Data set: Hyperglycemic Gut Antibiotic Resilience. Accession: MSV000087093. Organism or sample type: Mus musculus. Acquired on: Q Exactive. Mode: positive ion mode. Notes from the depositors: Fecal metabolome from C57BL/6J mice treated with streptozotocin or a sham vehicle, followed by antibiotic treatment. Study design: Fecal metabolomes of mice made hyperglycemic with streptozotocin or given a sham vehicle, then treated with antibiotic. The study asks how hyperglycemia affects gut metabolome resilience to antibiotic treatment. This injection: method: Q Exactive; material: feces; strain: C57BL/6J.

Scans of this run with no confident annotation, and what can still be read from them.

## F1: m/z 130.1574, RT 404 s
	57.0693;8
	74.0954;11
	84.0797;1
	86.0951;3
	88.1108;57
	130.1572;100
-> Neutral losses: C3H6 to 88.1108, C4H8 to 74.0954. Small ions: 57.0693 C4H9+. No confident formula. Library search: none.

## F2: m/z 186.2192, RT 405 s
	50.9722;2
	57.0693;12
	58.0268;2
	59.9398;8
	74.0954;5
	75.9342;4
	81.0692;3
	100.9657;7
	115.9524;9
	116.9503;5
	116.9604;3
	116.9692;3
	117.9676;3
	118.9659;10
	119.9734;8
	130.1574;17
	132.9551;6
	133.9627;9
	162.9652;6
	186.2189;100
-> Neutral losses: C4H8 to 130.1574. Small ions: 57.0693 C4H9+. No confident formula. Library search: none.

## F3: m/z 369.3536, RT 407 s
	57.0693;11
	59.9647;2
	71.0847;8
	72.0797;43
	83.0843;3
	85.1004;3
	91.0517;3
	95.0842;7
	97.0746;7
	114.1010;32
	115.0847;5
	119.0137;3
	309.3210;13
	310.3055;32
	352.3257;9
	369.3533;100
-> Neutral losses: NH3 to 352.3257. Small ions: 57.0693 C4H9+. No confident formula. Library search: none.

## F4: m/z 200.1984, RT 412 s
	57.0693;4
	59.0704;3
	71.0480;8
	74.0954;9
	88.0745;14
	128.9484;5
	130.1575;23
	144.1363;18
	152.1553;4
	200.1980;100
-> Neutral losses: C4H8 to 144.1363. Small ions: 57.0693 C4H9+. No confident formula. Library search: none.

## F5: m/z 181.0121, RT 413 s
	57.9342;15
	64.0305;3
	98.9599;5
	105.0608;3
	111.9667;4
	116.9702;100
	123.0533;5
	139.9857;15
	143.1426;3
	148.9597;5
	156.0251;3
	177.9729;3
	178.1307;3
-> Likely inorganic or metal-containing ion. (p = 0.80)

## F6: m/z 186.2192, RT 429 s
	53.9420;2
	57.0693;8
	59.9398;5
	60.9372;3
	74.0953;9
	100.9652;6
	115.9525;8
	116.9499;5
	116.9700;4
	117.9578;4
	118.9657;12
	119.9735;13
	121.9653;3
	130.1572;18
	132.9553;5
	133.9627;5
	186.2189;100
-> Neutral losses: C4H8 to 130.1572. Small ions: 57.0693 C4H9+. No confident formula. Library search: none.

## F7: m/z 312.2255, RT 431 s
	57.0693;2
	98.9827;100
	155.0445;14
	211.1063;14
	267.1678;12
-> Neutral losses: C2H7N to 267.1678. No confident formula. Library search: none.

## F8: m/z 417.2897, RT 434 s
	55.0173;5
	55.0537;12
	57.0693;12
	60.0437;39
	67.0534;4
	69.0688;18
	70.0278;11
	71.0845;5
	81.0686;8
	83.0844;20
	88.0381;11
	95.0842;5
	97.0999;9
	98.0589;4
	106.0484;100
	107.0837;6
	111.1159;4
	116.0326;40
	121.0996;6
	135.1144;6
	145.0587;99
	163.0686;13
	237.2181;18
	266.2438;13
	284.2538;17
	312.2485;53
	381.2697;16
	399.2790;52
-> Neutral losses: H2O to 399.2790. Small ions: 57.0693 C4H9+, 55.0537 C4H7+. No confident formula. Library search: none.

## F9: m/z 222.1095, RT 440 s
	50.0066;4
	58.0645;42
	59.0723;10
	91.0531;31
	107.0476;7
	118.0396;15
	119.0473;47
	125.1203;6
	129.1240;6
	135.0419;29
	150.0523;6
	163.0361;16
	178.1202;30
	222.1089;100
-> Neutral losses: CO2 to 178.1202, C3H9N to 163.0361. No confident formula. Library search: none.

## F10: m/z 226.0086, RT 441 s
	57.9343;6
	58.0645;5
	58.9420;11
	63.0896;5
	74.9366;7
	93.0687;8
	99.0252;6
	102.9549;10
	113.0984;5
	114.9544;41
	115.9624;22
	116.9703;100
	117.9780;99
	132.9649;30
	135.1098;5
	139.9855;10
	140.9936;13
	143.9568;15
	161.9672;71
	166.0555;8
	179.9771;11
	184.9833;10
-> Likely inorganic or metal-containing ion. (p = 0.80)

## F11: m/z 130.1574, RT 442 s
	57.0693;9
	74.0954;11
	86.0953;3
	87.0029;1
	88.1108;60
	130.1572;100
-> Neutral losses: C3H6 to 88.1108, C4H8 to 74.0954. Small ions: 57.0693 C4H9+. No confident formula. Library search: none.

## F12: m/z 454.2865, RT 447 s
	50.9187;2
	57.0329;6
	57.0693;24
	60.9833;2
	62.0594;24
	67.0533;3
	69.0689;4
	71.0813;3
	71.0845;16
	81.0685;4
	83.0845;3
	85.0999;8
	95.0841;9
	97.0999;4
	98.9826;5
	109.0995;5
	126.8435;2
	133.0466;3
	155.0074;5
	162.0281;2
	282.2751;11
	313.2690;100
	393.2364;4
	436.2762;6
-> Small ions: 57.0693 C4H9+, 57.0329 C3H5O+. No confident formula. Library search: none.

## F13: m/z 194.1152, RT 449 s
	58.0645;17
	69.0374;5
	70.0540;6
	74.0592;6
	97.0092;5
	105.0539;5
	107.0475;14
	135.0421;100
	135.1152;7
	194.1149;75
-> Neutral losses: C3H9N to 135.0421. Small ions: 58.0645 C3H8N+. No confident formula. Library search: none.

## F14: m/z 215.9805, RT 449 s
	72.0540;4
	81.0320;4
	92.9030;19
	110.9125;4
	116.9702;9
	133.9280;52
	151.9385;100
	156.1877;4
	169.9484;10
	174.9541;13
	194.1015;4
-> Likely inorganic or metal-containing ion. (p = 0.80)

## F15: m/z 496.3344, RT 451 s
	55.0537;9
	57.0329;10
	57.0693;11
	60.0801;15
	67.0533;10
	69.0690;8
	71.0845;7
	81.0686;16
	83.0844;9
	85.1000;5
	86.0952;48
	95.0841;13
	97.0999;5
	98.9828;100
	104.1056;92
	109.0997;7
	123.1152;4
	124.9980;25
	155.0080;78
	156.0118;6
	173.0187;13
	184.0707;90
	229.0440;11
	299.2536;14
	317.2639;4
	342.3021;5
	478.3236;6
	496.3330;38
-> Small ions: 57.0693 C4H9+, 55.0537 C4H7+. No confident formula. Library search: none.
